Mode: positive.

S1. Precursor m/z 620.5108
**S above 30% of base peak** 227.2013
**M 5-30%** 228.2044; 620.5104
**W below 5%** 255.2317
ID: Ion formula probably C34H70NO8+. This scan alone may not settle the call. RT = 515 s

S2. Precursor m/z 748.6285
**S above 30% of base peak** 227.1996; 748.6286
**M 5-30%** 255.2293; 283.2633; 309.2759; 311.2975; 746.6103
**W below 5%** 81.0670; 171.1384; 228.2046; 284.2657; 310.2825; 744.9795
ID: Likely CCCCCCCCCCCCCCCCCC(=O)OCCOCCOCCOCCOCCOCCOC(=O)CCCCCCCCCCC or a close isomer (C42H82O9, [M+NH4]+). Confidence 0.70. RT = 567 s.
Peak formulas, by exact mass: 748.6286 = C42H86NO9+ precursor; 309.2759 = C20H37O2+; 283.2633 = C18H35O2+; 255.2293 = C16H31O2+; 227.1996 = C14H27O2+

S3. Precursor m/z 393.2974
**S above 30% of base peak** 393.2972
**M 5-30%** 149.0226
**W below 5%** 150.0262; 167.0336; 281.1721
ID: Ion C22H42NaO4+, likely [M+Na]+ of C22H42O4; structure open. RT = 460 s

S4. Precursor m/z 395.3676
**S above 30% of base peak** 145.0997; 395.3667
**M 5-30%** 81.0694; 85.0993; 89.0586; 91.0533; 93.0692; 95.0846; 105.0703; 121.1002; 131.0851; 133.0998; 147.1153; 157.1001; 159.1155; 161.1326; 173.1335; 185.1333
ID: Ion C29H47+, likely [M+H-2H2O]+ of C29H50O2; structure open. Class: Steroids and steroid derivatives. Confidence 0.84. RT = 376 s.
Peak formulas, by exact mass: 395.3667 = C29H47+ precursor; 161.1326 = C12H17+; 159.1155 = C12H15+; 157.1001 = C12H13+; 147.1153 = C11H15+; 145.0997 = C11H13+; 133.0998 = C10H13+; 131.0851 = C10H11+; 121.1002 = C9H13+; 105.0703 = C8H9+; 95.0846 = C7H11+; 93.0692 = C7H9+; 91.0533 = C7H7+; 81.0694 = C6H9+

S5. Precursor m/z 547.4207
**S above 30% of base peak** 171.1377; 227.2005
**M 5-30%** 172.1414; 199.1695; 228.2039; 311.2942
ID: [M+H]+ of C30H58O8; a weak lead is CCCCCCCCCCCC(=O)OCCOCCOCCOCCOCCOC(=O)CCCCCCC or something close to it. Class: Glycerolipids. Confidence 0.70. RT = 455 s.
Ranked candidates for C30H58O8 [M+H]+: CCCCCCCCCCCC(=O)OCCOCCOCCOCCOCCOC(=O)CCCCCCC (70%); CCCCCCCCCCCC(=O)OCCOCCOCCOCCOCCOC(=O)C(CC)CCCC (8%); other (22%)
Peak formulas, by exact mass: 311.2942 = C20H39O2+; 227.2005 = C14H27O2+; 199.1695 = C12H23O2+; 171.1377 = C10H19O2+

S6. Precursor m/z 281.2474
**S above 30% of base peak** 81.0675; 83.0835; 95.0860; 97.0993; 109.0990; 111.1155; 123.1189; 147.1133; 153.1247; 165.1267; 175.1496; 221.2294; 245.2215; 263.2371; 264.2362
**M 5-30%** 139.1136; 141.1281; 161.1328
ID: Composition C18H33O2+; not identified further. This scan alone may not settle the call. Some main peaks are unassigned, so the spectrum may be mixed. RT = 389 s

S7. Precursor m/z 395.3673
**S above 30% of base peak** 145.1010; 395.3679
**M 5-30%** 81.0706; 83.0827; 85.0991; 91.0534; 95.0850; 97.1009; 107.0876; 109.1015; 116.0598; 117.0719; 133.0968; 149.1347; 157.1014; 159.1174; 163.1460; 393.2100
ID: Composition C29H47+; not identified further. This scan alone may not settle the call. RT = 377 s

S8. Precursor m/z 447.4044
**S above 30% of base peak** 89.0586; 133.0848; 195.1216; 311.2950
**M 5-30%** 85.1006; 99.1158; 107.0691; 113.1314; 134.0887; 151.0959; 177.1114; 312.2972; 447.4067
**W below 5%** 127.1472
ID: [M+H]+ of C26H54O5; a weak lead is 2-[2-[2-(2-octadecoxyethoxy)ethoxy]ethoxy]ethanol, CCCCCCCCCCCCCCCCCCOCCOCCOCCOCCO or something close to it. Class: Organooxygen compounds. Confidence 0.69. RT = 475 s.
Ranked candidates for C26H54O5 [M+H]+: 2-[2-[2-(2-octadecoxyethoxy)ethoxy]ethoxy]ethanol, CCCCCCCCCCCCCCCCCCOCCOCCOCCOCCO (69%); other (31%)
Peak formulas, by exact mass: 447.4067 = C26H55O5+ precursor; 195.1216 = C8H19O5+; 151.0959 = C6H15O4+; 127.1472 = C9H19+; 113.1314 = C8H17+; 107.0691 = C4H11O3+; 99.1158 = C7H15+; 85.1006 = C6H13+

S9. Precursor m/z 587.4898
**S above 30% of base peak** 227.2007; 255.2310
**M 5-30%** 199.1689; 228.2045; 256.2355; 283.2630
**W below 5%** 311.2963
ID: Ion C34H67O7+, likely [M+H]+ of C34H66O7; structure open. Confidence 0.89. RT = 549 s.
Ranked candidates for C34H66O7 [M+H]+: CCCCCCCCCCCCCC(=O)OCCOCCOCCOCCOC(=O)CCCCCCCCCCC (in silico) (21%); other (79%)
Peak formulas, by exact mass: 283.2630 = C18H35O2+; 255.2310 = C16H31O2+; 227.2007 = C14H27O2+; 199.1689 = C12H23O2+

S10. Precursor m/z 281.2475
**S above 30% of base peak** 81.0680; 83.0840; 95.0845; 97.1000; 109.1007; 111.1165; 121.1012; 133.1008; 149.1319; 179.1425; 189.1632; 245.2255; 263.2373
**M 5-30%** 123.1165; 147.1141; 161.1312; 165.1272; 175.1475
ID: Ion C18H33O2+, likely [M+H]+ of C18H32O2; structure open. Class: Fatty Acyls. Confidence 0.84. RT = 385 s.
Peak formulas, by exact mass: 263.2373 = C18H31O+; 245.2255 = C18H29+; 179.1425 = C12H19O+; 165.1272 = C11H17O+; 149.1319 = C11H17+; 133.1008 = C10H13+; 123.1165 = C9H15+; 121.1012 = C9H13+; 111.1165 = C8H15+; 109.1007 = C8H13+; 97.1000 = C7H13+; 95.0845 = C7H11+

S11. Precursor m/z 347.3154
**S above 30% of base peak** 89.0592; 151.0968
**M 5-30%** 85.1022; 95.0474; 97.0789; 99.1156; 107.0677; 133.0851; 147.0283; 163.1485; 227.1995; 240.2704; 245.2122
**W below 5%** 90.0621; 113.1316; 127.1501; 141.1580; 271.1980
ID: Composition C20H43O4+; not identified further. This scan alone may not settle the call. RT = 388 s

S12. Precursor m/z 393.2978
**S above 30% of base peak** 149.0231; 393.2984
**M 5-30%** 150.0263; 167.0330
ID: Ion C22H42NaO4+, likely [M+Na]+ of C22H42O4; structure open. RT = 462 s

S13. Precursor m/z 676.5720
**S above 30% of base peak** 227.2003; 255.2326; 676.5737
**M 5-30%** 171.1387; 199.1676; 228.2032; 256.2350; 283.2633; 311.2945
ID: Ion formula probably C38H78NO8+. This scan alone may not settle the call. RT = 545 s

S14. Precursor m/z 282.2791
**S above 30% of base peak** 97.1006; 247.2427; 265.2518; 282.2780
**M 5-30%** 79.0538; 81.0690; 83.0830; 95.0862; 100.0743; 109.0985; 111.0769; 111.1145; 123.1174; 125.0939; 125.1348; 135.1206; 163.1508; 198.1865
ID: Composition C18H36NO+; not identified further. This scan alone may not settle the call. RT = 382 s

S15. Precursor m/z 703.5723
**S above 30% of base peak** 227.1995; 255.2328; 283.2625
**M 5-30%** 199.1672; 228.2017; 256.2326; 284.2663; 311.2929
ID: Likely CCCCCCCCCCCCCCCC(=O)OCCOCCOCCOCCOCCOCCOC(=O)CCCCCCCCCCC or a close isomer (C40H78O9, [M+H]+). Confidence 0.71. RT = 567 s.
Peak formulas, by exact mass: 311.2929 = C20H39O2+; 283.2625 = C18H35O2+; 227.1995 = C14H27O2+; 199.1672 = C12H23O2+

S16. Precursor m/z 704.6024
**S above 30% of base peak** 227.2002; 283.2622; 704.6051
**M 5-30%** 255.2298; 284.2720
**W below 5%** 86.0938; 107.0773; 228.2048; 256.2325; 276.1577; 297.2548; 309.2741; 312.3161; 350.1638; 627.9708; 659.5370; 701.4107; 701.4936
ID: Ion formula probably C40H82NO8+. This scan alone may not settle the call. Confidence 0.80. RT = 570 s.
Peak formulas, by exact mass: 704.6051 = C40H82NO8+ precursor; 297.2548 = C22H33+; 283.2622 = C18H35O2+; 276.1577 = C16H22NO3+; 255.2298 = C16H31O2+; 227.2002 = C14H27O2+

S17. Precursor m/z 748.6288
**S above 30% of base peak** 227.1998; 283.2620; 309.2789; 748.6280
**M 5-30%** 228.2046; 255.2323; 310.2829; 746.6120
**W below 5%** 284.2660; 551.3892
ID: Likely CCCCCCCCCCCCCCCCCC(=O)OCCOCCOCCOCCOCCOCCOC(=O)CCCCCCCCCCC or a close isomer (C42H82O9, [M+NH4]+). Confidence 0.71. RT = 568 s.
Peak formulas, by exact mass: 748.6280 = C42H86NO9+ precursor; 309.2789 = C20H37O2+; 283.2620 = C18H35O2+; 227.1998 = C14H27O2+

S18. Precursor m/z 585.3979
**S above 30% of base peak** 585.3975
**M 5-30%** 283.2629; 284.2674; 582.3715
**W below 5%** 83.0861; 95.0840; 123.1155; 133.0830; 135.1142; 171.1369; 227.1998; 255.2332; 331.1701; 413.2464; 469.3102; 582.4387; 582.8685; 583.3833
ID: [M+Na]+ of C30H58O9; a weak lead is CCCCCCCCCCCCCCCCCC(=O)OCCOCCOCCOCCOCCOCC(=O)O or something close to it. This scan alone may not settle the call. Confidence 0.61. RT = 418 s.
Ranked candidates for C30H58O9 [M+Na]+: CCCCCCCCCCCCCCCCCC(=O)OCCOCCOCCOCCOCCOCC(=O)O (61%); other (39%)
Peak formulas, by exact mass: 585.3975 = C30H58NaO9+ precursor; 469.3102 = C24H46NaO7+; 413.2464 = C20H38NaO7+; 331.1701 = C14H28NaO7+; 283.2629 = C18H35O2+; 227.1998 = C14H27O2+; 171.1369 = C10H19O2+; 123.1155 = C9H15+; 95.0840 = C7H11+; 83.0861 = C6H11+

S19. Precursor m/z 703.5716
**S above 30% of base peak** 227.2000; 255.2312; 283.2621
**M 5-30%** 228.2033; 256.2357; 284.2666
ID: Likely CCCCCCCCCCCCCCCC(=O)OCCOCCOCCOCCOCCOCCOC(=O)CCCCCCCCCCC or a close isomer (C40H78O9, [M+H]+). Confidence 0.72. RT = 566 s.
Peak formulas, by exact mass: 283.2621 = C18H35O2+; 255.2312 = C16H31O2+; 227.2000 = C14H27O2+

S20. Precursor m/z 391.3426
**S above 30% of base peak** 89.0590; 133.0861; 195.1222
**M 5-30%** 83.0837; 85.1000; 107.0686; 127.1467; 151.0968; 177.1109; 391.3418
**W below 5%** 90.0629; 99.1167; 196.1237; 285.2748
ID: Likely 2-[2-[2-(2-tetradecoxyethoxy)ethoxy]ethoxy]ethanol, CCCCCCCCCCCCCCOCCOCCOCCOCCO or a close isomer (C22H46O5, [M+H]+). Class: Organooxygen compounds. Confidence 0.70. RT = 386 s.
Ranked candidates for C22H46O5 [M+H]+: 2-[2-[2-(2-tetradecoxyethoxy)ethoxy]ethoxy]ethanol, CCCCCCCCCCCCCCOCCOCCOCCOCCO (70%); other (30%)
Peak formulas, by exact mass: 391.3418 = C22H47O5+ precursor; 195.1222 = C8H19O5+; 127.1467 = C9H19+; 99.1167 = C7H15+; 85.1000 = C6H13+

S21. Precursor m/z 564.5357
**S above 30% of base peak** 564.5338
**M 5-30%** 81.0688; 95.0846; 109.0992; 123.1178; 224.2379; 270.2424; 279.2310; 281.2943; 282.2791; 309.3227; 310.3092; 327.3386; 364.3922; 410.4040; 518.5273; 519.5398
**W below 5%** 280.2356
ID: Ion formula probably C36H70NO3+. Confidence 0.57. RT = 560 s.
Peak formulas, by exact mass: 564.5338 = C36H70NO3+ precursor; 518.5273 = C35H68NO+; 364.3922 = C25H50N+; 310.3092 = C20H40NO+; 282.2791 = C18H36NO+; 279.2310 = C18H31O2+; 270.2424 = C16H32NO2+; 95.0846 = C7H11+; 81.0688 = C6H9+

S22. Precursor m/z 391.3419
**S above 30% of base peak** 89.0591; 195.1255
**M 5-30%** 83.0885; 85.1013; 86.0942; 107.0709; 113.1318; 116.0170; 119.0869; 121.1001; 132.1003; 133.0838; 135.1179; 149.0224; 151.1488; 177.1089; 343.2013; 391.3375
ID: Ion formula probably C22H47O5+. RT = 388 s

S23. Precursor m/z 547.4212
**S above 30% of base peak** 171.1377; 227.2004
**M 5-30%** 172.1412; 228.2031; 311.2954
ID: [M+H]+ of C30H58O8; a weak lead is CCCCCCCCCCCC(=O)OCCOCCOCCOCCOCCOC(=O)CCCCCCC or something close to it. Class: Glycerolipids. Confidence 0.70. RT = 457 s.
Ranked candidates for C30H58O8 [M+H]+: CCCCCCCCCCCC(=O)OCCOCCOCCOCCOCCOC(=O)CCCCCCC (70%); CCCCCCCCCCCC(=O)OCCOCCOCCOCCOCCOC(=O)C(CC)CCCC (8%); other (22%)
Peak formulas, by exact mass: 227.2004 = C14H27O2+; 171.1377 = C10H19O2+

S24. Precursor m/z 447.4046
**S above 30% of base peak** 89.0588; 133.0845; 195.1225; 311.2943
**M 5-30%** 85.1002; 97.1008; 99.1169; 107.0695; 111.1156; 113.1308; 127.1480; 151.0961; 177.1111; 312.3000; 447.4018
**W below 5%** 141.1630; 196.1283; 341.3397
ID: [M+H]+ of C26H54O5; a weak lead is 2-[2-[2-(2-octadecoxyethoxy)ethoxy]ethoxy]ethanol, CCCCCCCCCCCCCCCCCCOCCOCCOCCOCCO or something close to it. Confidence 0.68. RT = 476 s.
Ranked candidates for C26H54O5 [M+H]+: 2-[2-[2-(2-octadecoxyethoxy)ethoxy]ethoxy]ethanol, CCCCCCCCCCCCCCCCCCOCCOCCOCCOCCO (68%); other (32%)
Peak formulas, by exact mass: 447.4018 = C26H55O5+ precursor; 341.3397 = C22H45O2+; 195.1225 = C8H19O5+; 151.0961 = C6H15O4+; 141.1630 = C10H21+; 127.1480 = C9H19+; 111.1156 = C8H15+; 107.0695 = C4H11O3+; 99.1169 = C7H15+; 97.1008 = C7H13+; 85.1002 = C6H13+

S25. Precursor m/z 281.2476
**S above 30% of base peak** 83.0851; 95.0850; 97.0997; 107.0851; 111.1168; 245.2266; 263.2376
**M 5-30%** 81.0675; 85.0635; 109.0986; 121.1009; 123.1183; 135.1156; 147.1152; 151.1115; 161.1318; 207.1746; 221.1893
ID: Ion C18H33O2+, likely [M+H]+ of C18H32O2; structure open. Class: Fatty Acyls. Confidence 0.82. RT = 387 s.
Peak formulas, by exact mass: 245.2266 = C18H29+; 221.1893 = C15H25O+; 207.1746 = C14H23O+; 151.1115 = C10H15O+; 147.1152 = C11H15+; 135.1156 = C10H15+; 121.1009 = C9H13+; 111.1168 = C8H15+; 107.0851 = C8H11+; 97.0997 = C7H13+; 95.0850 = C7H11+; 85.0635 = C5H9O+; 83.0851 = C6H11+

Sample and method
Sample origin: Homo sapiens
MS platform: maXis
Method: RP C18 LC-MS/MS positive, maXis qTOF
Material: feces (swab extract)
Extract: 90% ethanol
Project: AMG 500 antibiotics 09222016
